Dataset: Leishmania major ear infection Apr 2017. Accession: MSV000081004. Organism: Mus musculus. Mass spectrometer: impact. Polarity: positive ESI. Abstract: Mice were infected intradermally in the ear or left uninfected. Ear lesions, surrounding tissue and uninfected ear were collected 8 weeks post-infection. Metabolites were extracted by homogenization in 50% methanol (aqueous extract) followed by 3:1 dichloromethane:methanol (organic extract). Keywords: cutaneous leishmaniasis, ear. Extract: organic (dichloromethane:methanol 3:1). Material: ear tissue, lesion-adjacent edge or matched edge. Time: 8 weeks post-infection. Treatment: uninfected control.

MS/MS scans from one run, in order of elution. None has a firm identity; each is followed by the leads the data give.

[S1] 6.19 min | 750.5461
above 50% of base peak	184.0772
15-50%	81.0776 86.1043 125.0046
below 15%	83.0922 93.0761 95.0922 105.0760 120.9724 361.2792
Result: Best ion formula, uncertain: C43H77NO7P+. Class: Glycerophospholipids. Estimated probability 0.75.
Fragment ions: 184.0772 C12H10NO+

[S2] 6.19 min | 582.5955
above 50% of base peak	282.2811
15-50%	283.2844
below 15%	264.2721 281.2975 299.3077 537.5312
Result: Tentatively N-[2-(hexadecanoylamino)ethyl]octadecanamide, CCCCCCCCCCCCCCCCCC(=O)NCCNC(=O)CCCCCCCCCCCCCCC or a related isomer (C36H72N2O2, [M+NH4]+). Estimated probability 0.69.
Candidates for C36H72N2O2 [M+NH4]+, with the chance of each: N-[2-(hexadecanoylamino)ethyl]octadecanamide, CCCCCCCCCCCCCCCCCC(=O)NCCNC(=O)CCCCCCCCCCCCCCC, p=0.69; not listed, p=0.31
Fragment ions: 264.2721 C18H34N+; 281.2975 C18H37N2+; 282.2811 C18H36NO+; 299.3077 C18H39N2O+

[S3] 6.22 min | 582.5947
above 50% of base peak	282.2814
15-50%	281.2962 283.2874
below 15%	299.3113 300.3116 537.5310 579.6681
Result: Tentatively N-[2-(hexadecanoylamino)ethyl]octadecanamide, CCCCCCCCCCCCCCCCCC(=O)NCCNC(=O)CCCCCCCCCCCCCCC or a related isomer (C36H72N2O2, [M+NH4]+). Estimated probability 0.70.
Candidates for C36H72N2O2 [M+NH4]+, with the chance of each: N-[2-(hexadecanoylamino)ethyl]octadecanamide, CCCCCCCCCCCCCCCCCC(=O)NCCNC(=O)CCCCCCCCCCCCCCC, p=0.70; not listed, p=0.30
Fragment ions: 281.2962 C18H37N2+; 282.2814 C18H36NO+

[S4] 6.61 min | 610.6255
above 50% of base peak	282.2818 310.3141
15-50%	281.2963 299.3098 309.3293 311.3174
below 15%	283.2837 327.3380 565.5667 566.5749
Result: Tentative formulas, best first: C38H80N3O2+, score 0.34. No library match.

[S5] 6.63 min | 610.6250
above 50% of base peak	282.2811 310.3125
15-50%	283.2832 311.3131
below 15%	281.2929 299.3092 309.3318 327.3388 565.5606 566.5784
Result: Tentative formulas, best first: C38H80N3O2+, score 0.13. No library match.

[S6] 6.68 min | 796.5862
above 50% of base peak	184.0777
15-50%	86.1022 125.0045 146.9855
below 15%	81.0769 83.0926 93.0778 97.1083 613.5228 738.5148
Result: Best ion formula, uncertain: C45H83NO8P+.
Fragment ions: 146.9855 C4H4O4P+; 184.0777 C12H10NO+; 613.5228 C40H69O4+ (loss of C5H14NO4P); 738.5148 C41H73NO8P+ (loss of C4H10)

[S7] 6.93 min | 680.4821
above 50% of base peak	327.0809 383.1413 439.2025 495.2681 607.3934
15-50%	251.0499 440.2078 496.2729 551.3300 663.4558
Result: Best ion formula, uncertain: C42H67NO4P+. Class: Organic phosphoric acids and derivatives. Estimated probability 0.85.
Fragment ions: 383.1413 C22H24O4P+; 439.2025 C26H32O4P+; 495.2681 C30H40O4P+ (loss of C12H27N); 551.3300 C34H48O4P+ (loss of C8H19N); 607.3934 C38H56O4P+ (loss of C4H11N); 663.4558 C42H64O4P+ (loss of NH3)

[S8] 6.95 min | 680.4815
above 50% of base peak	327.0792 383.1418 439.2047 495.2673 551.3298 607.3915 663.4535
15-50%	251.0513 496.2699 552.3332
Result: [M+NH4]+ of C42H63O4P, probably Tris(2,4-di-tert-butylphenyl)phosphate, CC(C)(C)c1ccc(OP(=O)(Oc2ccc(C(C)(C)C)cc2C(C)(C)C)Oc2ccc(C(C)(C)C)cc2C(C)(C)C)c(C(C)(C)C)c1. Class: Organic phosphoric acids and derivatives. Estimated probability 0.70.
Candidates for C42H63O4P [M+NH4]+, with the chance of each: Tris(2,4-di-tert-butylphenyl)phosphate, CC(C)(C)c1ccc(OP(=O)(Oc2ccc(C(C)(C)C)cc2C(C)(C)C)Oc2ccc(C(C)(C)C)cc2C(C)(C)C)c(C(C)(C)C)c1, p=0.70; not listed, p=0.30
Fragment ions: 383.1418 C22H24O4P+; 439.2047 C26H32O4P+; 495.2673 C30H40O4P+ (loss of C12H27N); 551.3298 C34H48O4P+ (loss of C8H19N); 607.3915 C38H56O4P+ (loss of C4H11N); 663.4535 C42H64O4P+ (loss of NH3)

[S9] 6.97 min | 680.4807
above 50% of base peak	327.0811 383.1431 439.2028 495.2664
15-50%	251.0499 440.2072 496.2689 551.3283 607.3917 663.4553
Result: [M+NH4]+ of C42H63O4P, probably Tris(2,4-di-tert-butylphenyl)phosphate, CC(C)(C)c1ccc(OP(=O)(Oc2ccc(C(C)(C)C)cc2C(C)(C)C)Oc2ccc(C(C)(C)C)cc2C(C)(C)C)c(C(C)(C)C)c1. Estimated probability 0.70.
Candidates for C42H63O4P [M+NH4]+, with the chance of each: Tris(2,4-di-tert-butylphenyl)phosphate, CC(C)(C)c1ccc(OP(=O)(Oc2ccc(C(C)(C)C)cc2C(C)(C)C)Oc2ccc(C(C)(C)C)cc2C(C)(C)C)c(C(C)(C)C)c1, p=0.70; not listed, p=0.30
Fragment ions: 383.1431 C22H24O4P+; 439.2028 C26H32O4P+; 495.2664 C30H40O4P+ (loss of C12H27N); 551.3283 C34H48O4P+ (loss of C8H19N); 607.3917 C38H56O4P+ (loss of C4H11N); 663.4553 C42H64O4P+ (loss of NH3)

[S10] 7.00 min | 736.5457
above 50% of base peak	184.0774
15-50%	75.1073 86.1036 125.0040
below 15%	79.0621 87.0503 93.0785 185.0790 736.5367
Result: Tentatively the lipid PS O-33:0 (C39H78NO9P, [M+H]+). This scan alone may not settle the call. Estimated probability 0.52.
Fragment ions: 184.0774 C12H10NO+

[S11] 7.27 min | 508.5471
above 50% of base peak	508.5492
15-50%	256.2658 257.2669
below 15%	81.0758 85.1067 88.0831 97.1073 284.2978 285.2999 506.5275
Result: Best ion formula, uncertain: C34H70NO+. This scan alone may not settle the call.

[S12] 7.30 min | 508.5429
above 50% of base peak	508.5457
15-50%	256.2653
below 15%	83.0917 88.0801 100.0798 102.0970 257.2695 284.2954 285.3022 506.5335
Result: Best ion formula, uncertain: C34H70NO+.

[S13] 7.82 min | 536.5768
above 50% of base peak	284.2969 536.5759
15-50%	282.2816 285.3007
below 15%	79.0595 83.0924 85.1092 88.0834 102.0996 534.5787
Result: Best ion formula, uncertain: C36H74NO+.

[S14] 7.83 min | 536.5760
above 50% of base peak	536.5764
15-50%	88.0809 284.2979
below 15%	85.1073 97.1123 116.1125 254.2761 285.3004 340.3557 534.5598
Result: Best ion formula, uncertain: C36H74NO+. This scan alone may not settle the call.

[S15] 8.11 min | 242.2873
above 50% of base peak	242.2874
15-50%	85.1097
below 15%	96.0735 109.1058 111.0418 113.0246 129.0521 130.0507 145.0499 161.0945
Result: No confident formula. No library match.

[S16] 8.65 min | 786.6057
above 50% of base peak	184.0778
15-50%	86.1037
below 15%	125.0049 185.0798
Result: Best ion formula, uncertain: C44H85NO8P+. Class: Glycerophospholipids. Estimated probability 0.61.
Fragment ions: 184.0778 C12H10NO+

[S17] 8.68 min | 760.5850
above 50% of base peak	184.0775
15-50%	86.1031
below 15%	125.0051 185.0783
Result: Likely formula C42H82NO8P ([M+H]+, ion C42H83NO8P+). Class: Glycerophospholipids. This scan alone may not settle the call. Estimated probability 0.82.
Fragment ions: 184.0775 C12H10NO+

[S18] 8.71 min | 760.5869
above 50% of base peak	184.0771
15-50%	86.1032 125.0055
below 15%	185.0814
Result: Likely formula C42H82NO8P ([M+H]+, ion C42H83NO8P+). Class: Glycerophospholipids. This scan alone may not settle the call. Estimated probability 0.86.
Fragment ions: 184.0771 C12H10NO+

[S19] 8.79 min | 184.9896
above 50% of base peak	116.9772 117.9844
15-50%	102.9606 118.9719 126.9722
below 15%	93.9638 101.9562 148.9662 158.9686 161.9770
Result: Reads as inorganic or metal-containing ion. Estimated probability 0.80.

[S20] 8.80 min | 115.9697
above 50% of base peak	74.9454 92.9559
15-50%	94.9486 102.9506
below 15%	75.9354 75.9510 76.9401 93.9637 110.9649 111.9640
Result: Reads as inorganic or metal-containing ion. Estimated probability 0.80.

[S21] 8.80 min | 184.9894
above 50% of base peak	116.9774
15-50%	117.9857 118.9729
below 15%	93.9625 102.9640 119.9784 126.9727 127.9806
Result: Reads as inorganic or metal-containing ion. Estimated probability 0.80.

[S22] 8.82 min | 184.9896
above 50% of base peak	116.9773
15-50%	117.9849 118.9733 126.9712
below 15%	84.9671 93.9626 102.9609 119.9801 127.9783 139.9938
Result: Reads as inorganic or metal-containing ion. Estimated probability 0.80.

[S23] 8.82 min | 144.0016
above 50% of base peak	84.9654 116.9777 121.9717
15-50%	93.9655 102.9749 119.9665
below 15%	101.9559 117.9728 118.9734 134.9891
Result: Reads as inorganic or metal-containing ion. Estimated probability 0.80.

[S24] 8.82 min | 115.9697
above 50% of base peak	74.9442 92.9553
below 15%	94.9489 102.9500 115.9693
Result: Reads as inorganic or metal-containing ion. Estimated probability 0.80.

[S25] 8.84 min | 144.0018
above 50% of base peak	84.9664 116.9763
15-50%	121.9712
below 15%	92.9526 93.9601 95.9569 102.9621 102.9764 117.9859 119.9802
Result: Reads as inorganic or metal-containing ion. Estimated probability 0.80.

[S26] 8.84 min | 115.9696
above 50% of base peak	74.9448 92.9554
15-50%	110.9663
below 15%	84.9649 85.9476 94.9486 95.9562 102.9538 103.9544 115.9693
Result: Reads as inorganic or metal-containing ion. Estimated probability 0.80.

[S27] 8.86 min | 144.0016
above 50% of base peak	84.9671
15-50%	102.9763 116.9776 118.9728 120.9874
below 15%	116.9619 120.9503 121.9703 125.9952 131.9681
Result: Reads as inorganic or metal-containing ion. Estimated probability 0.80.

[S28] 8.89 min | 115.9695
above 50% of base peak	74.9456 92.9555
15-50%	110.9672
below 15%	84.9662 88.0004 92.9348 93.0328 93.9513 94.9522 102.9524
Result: Reads as inorganic or metal-containing ion. Estimated probability 0.80.

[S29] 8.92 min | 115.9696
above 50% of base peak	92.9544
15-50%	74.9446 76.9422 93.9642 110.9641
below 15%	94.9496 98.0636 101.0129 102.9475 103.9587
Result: Reads as inorganic or metal-containing ion. Estimated probability 0.80.

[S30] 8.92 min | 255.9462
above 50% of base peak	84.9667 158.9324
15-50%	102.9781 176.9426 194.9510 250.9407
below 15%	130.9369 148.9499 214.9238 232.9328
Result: Reads as inorganic or metal-containing ion. This scan alone may not settle the call. Estimated probability 0.78.

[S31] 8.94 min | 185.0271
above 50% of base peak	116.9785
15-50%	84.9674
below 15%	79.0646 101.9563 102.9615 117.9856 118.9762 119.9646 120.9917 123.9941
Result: Reads as inorganic or metal-containing ion. This scan alone may not settle the call. Estimated probability 0.78.

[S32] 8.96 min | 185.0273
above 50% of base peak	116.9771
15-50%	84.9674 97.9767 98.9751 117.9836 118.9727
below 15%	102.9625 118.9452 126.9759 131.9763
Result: Reads as inorganic or metal-containing ion. This scan alone may not settle the call. Estimated probability 0.78.

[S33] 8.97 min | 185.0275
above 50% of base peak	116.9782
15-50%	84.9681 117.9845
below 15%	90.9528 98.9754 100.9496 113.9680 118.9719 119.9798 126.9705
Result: Reads as inorganic or metal-containing ion. This scan alone may not settle the call. Estimated probability 0.78.

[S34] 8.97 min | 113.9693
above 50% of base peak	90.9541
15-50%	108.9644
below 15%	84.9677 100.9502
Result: Reads as inorganic or metal-containing ion. This scan alone may not settle the call. Estimated probability 0.77.
